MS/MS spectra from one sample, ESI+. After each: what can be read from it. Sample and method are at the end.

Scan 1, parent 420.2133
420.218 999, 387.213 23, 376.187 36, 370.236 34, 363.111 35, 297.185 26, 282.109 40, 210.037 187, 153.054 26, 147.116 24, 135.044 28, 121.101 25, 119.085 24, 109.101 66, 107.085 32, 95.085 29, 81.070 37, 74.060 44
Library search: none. No confident formula. Fragments with one fitting formula: 153.054 C8H9O3+, 147.116 C11H15+, 119.085 C9H11+, 109.101 C8H13+, 107.085 C8H11+, 95.085 C7H11+, 81.070 C6H9+, 74.060 C3H8NO+. Eluted at 357 s.

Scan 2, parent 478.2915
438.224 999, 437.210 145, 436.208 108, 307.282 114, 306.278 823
Best ion formula, uncertain: C23H45NO7P+. Some main peaks are unassigned, so the spectrum may be mixed. Eluted at 358 s.

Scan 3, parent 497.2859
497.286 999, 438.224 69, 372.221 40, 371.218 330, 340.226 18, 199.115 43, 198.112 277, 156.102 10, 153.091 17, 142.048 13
Composition C28H42NaO6+; not identified further. A better scan would help confirm this. Eluted at 366 s.

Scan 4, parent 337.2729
337.273 999 (precursor), 320.258 106, 263.236 105 (C18H31O+ loss of C3H6O2), 240.966 211, 214.143 125, 123.117 113 (C9H15+), 121.101 100, 109.101 225 (C8H13+), 97.101 124 (C7H13+), 95.085 390 (C7H11+), 93.070 99 (C7H9+), 83.085 174 (C6H11+), 81.070 383 (C6H9+), 69.070 197 (C5H9+), 67.054 251 (C5H7+), 62.060 93, 57.034 107 (C3H5O+), 55.054 104 (C4H7+)
Tentatively the lipid MG 18:2 (C21H38O4, [M+H-H2O]+). Eluted at 363 s.

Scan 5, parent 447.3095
447.314 471 (precursor), 430.302 108, 429.299 522 (C27H41O4+ loss of H2O), 411.288 257 (C27H39O3+ loss of 2 H2O), 393.278 150 (C27H37O2+ loss of 3 H2O), 392.065 999, 371.257 103 (C24H35O3+ loss of C3H8O2), 345.016 105, 336.003 235, 299.236 154 (C21H31O+ loss of C6H12O4), 281.226 109 (C21H29+ loss of C6H14O5), 270.193 103, 269.189 646 (C19H25O+ loss of C8H18O4), 267.174 98, 251.179 122, 113.059 434 (C6H9O2+), 85.065 430 (C5H9O+), 67.054 103 (C5H7+)
Composition C27H43O5+; not identified further. Class: Steroids and steroid derivatives. Eluted at 369 s.

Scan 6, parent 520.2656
520.266 906 (precursor), 381.222 124, 380.219 999 (C22H31NNaO3+ loss of C7H8O3)
C29H39NNaO6+; most likely C29H39NO6 as [M+Na]+. No structure assigned. Eluted at 360 s.

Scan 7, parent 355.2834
337.273 647 (C21H37O3+ loss of H2O), 263.237 999 (C18H31O+ loss of C3H8O3), 245.226 909 (C18H29+ loss of C3H10O4), 163.148 251 (C12H19+ loss of C9H20O4), 161.132 294 (C12H17+ loss of C9H22O4), 149.132 261 (C11H17+), 135.117 259 (C10H15+), 133.101 260 (C10H13+), 123.117 413 (C9H15+), 121.101 398, 109.101 639 (C8H13+), 107.085 270 (C8H11+), 97.101 296 (C7H13+), 95.085 961 (C7H11+), 83.085 349 (C6H11+), 81.070 899 (C6H9+), 69.070 346 (C5H9+), 67.054 533 (C5H7+)
C21H39O4+; most likely C21H38O4 as [M+H]+. No structure assigned. Eluted at 363 s.

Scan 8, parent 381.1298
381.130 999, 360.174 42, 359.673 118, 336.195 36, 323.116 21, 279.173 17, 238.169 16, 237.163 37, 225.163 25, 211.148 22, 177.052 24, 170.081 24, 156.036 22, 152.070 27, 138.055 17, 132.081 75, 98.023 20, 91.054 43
Best ion formula, uncertain: C20H22NaO6+. Eluted at 361 s.

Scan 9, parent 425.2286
425.227 999 (precursor), 384.221 155, 383.218 307 (C22H32NaO4+ loss of C2H2O), 367.262 72, 265.158 247 (C19H21O+ loss of C5H13NaO4), 263.236 101 (C18H31O+ loss of C6H3NaO4), 193.047 321 (C8H10NaO4+), 133.101 77 (C10H13+), 123.117 93 (C9H15+), 121.101 91, 109.101 140 (C8H13+), 107.085 107 (C8H11+), 95.085 202 (C7H11+), 93.070 87 (C7H9+), 83.085 68 (C6H11+), 81.070 206 (C6H9+), 69.070 93 (C5H9+), 67.054 102 (C5H7+)
C24H34NaO5+; most likely C24H34O5 as [M+Na]+. No structure assigned. A better scan would help confirm this. Eluted at 366 s.
Ranked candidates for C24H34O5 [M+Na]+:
  0.14 Gamabufotalin, CC12CCC(O)CC1CCC1C2C(O)CC2(C)C(c3ccc(=O)oc3)CCC12O
  0.07 Telocinobufagin, CC12CCC(O)CC1(O)CCC1C2CCC2(C)C(c3ccc(=O)oc3)CCC12O
  0.79 other

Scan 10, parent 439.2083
439.211 999 (precursor), 421.273 42, 399.213 38, 370.237 44, 367.226 81 (C24H31O3+ loss of C2O3), 351.195 39 (C23H27O3+ loss of C3H4O3), 210.112 48, 203.106 37 (C13H15O2+), 174.067 104 (C11H10O2+•), 173.059 65 (C11H9O2+), 163.111 105 (C11H15O+), 121.101 46, 121.065 59 (C8H9O+), 107.085 38 (C8H11+), 107.049 106 (C7H7O+), 93.070 44 (C7H9+), 81.070 38 (C6H9+), 69.070 264 (C5H9+)
C26H31O6+; most likely C26H30O6 as [M+H]+. No structure assigned. Eluted at 360 s.
Ranked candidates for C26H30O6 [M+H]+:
  0.10 CCC(C)C=CC=CC=CC(=O)C=C(O)C1=C2CC3=C(COC(C)C3)C(=O)C2(C)OC1=O (in silico)
  0.90 other

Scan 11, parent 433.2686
415.231 330, 398.232 999 (C24H32NO4+ loss of H2O + NH3), 392.066 936, 380.221 559 (C24H30NO3+ loss of 2 H2O + NH3), 370.237 858 (C23H32NO3+ loss of CH5NO2), 336.003 212, 314.182 188 (C15H26N2O5+•), 313.179 324 (C20H25O3+ loss of C4H12N2O2), 271.205 186 (C19H27O+ loss of C5H10N2O4), 227.179 203 (C17H23+), 213.163 206 (C16H21+), 210.112 914 (C11H16NO3+), 161.132 307 (C12H17+), 135.080 220 (C9H11O+), 120.065 981 (C4H10NO3+), 119.085 707 (C9H11+), 102.055 215 (C4H8NO2+), 74.060 271 (C3H8NO+)
C24H37N2O5+; most likely C24H33NO5 as [M+NH4]+. No structure assigned. Eluted at 355 s.

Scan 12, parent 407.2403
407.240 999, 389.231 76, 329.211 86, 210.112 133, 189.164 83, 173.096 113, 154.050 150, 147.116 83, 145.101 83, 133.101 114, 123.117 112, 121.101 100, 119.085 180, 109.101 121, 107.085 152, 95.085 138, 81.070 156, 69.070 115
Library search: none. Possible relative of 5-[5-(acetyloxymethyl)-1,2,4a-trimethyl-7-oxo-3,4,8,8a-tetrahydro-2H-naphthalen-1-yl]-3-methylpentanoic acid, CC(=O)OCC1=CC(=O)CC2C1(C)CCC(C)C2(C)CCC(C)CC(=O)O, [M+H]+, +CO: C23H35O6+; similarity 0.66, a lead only. No confident formula. Precursor loses H2O to 389.231. Fragments with one fitting formula: 154.050 C7H8NO3+, 147.116 C11H15+, 145.101 C11H13+, 133.101 C10H13+, 123.117 C9H15+, 119.085 C9H11+, 109.101 C8H13+, 107.085 C8H11+, 95.085 C7H11+, 81.070 C6H9+, 69.070 C5H9+. Eluted at 359 s.

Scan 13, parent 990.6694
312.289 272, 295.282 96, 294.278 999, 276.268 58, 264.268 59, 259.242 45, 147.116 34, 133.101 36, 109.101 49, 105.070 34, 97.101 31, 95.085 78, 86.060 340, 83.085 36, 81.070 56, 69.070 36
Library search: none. No confident formula. Fragments with one fitting formula: 95.085 C7H11+, 86.060 C4H8NO+, 81.070 C6H9+. Eluted at 364 s.

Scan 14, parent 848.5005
448.128 83 (C27H18N3O4+), 436.208 522, 416.242 55 (C24H34NO5+), 399.235 125, 398.232 999 (C24H32NO4+), 392.066 63, 381.224 65, 380.221 408 (C24H30NO3+), 371.240 86, 370.237 662 (C23H32NO3+), 354.205 64 (C22H28NO3+), 336.195 73 (C22H26NO2+), 318.299 108 (C18H40NO3+), 227.179 74 (C17H23+), 213.163 85 (C16H21+), 210.112 491 (C11H16NO3+), 161.132 78 (C12H17+), 60.045 58 (C2H6NO+)
Best ion formula, uncertain: C48H70N3O10+. Another ion of the same compound would help confirm this. Eluted at 356 s.

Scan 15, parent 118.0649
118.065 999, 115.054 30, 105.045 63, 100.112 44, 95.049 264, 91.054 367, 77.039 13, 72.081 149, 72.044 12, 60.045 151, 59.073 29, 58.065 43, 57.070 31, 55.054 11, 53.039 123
Composition C8H8N+; not identified further. A better scan would help confirm this. Eluted at 366 s.

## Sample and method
Source: Alternaria
Instrument: Q Exactive
This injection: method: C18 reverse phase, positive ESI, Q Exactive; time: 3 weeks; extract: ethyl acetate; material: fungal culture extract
Project: Chemical and Genetic Fungal Diversity
MassIVE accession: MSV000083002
